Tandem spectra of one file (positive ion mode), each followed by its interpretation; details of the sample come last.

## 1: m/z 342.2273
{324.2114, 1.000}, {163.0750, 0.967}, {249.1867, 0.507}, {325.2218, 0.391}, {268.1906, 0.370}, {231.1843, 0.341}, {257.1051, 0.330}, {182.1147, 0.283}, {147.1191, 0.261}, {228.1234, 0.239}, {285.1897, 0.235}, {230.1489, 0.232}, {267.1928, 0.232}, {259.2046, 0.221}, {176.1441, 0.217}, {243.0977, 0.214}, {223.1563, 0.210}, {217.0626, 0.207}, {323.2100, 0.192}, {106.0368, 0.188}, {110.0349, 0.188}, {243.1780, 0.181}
Best ion formula, uncertain: C18H32NO5+. Retention 4.5 min.

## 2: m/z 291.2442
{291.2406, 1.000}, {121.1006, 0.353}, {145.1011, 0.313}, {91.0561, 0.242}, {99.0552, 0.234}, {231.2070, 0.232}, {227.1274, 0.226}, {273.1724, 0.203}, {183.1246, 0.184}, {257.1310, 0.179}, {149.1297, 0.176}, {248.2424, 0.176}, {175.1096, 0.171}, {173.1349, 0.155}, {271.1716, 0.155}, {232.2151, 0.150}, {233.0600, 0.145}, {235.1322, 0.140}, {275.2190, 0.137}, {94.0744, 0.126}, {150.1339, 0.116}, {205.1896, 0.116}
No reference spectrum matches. Formula: undetermined. Small ions: 145.1011 C11H13+, 121.1006 C9H13+, 99.0552 C4H7N2O+. Retention 4.5 min.

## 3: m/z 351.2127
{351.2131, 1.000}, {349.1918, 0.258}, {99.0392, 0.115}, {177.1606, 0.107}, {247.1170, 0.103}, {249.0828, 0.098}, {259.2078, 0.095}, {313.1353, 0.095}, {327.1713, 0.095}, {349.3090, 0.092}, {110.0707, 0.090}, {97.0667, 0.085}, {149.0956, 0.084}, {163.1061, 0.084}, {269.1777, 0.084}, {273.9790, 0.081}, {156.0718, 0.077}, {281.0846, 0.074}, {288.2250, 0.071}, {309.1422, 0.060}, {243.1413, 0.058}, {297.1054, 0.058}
Best ion formula, uncertain: C20H31O5+. This scan alone may not settle the call. Retention 4.5 min.

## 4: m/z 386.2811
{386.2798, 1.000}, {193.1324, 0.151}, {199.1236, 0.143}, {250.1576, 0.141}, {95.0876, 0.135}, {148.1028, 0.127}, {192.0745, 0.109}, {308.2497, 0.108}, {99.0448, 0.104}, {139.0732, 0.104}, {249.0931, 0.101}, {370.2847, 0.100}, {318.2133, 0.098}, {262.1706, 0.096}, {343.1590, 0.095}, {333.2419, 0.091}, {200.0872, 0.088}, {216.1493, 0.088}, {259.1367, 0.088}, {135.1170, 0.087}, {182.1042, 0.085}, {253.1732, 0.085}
Best ion formula, uncertain: C23H36N3O2+. This scan alone may not settle the call. Retention 4.4 min.

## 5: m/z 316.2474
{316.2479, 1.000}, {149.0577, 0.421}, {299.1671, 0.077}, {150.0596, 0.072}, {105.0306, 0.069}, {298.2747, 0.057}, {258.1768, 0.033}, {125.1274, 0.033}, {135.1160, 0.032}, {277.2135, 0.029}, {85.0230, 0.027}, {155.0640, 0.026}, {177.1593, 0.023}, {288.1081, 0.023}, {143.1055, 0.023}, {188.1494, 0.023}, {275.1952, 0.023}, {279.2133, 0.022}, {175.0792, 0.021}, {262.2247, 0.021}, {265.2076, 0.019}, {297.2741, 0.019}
Best ion formula, uncertain: C17H34NO4+. This scan alone may not settle the call. Retention 4.4 min.

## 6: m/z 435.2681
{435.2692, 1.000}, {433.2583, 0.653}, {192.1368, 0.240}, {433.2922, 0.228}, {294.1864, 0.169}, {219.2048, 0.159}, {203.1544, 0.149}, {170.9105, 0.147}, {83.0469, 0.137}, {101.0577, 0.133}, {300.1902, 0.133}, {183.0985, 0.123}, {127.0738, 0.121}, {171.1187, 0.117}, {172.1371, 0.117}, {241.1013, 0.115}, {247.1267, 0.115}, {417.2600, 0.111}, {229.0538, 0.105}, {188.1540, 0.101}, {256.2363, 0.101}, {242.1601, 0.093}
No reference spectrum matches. Formula: undetermined. Mass differences fit H2O to 417.2600. Retention 4.5 min.

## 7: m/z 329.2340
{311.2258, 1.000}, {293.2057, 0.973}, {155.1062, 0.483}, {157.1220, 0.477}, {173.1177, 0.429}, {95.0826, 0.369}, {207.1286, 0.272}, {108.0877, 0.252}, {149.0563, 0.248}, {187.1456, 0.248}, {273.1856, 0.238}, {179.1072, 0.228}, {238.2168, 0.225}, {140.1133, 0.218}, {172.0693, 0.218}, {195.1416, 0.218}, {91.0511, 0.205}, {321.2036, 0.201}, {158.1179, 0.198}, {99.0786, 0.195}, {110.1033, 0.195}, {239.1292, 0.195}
Best ion formula, uncertain: C18H33O5+. This scan alone may not settle the call. Much of the strong signal is not assigned to this ion. Retention 4.4 min.

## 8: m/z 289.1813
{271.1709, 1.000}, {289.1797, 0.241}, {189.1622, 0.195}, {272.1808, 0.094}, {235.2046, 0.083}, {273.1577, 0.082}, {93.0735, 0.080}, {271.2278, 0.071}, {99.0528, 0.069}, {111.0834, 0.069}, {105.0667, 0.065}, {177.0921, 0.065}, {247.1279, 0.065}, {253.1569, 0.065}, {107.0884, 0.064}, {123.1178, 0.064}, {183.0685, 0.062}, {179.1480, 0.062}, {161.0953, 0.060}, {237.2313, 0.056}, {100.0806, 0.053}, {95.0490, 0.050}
C15H29O3S+; most likely C15H28O3S as [M+H]+. No structure assigned. This scan alone may not settle the call. Retention 4.5 min.
Peak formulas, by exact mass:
  m/z 289.1797 C15H29O3S+ (precursor)
  m/z 271.1709 C15H27O2S+
  m/z 189.1622 C14H21+
  m/z 123.1178 C9H15+
  m/z 95.0490 C6H7O+

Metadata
Source: Homo sapiens
Mass spectrometer: maXis
Preparation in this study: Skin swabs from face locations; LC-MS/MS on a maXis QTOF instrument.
Time: day 1, 8 hours after first use
Material: facial skin swab
Treatment: Colgate facial cleanser
Dataset: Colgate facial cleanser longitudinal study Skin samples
Tags: Facial cleanser, skin, temporal
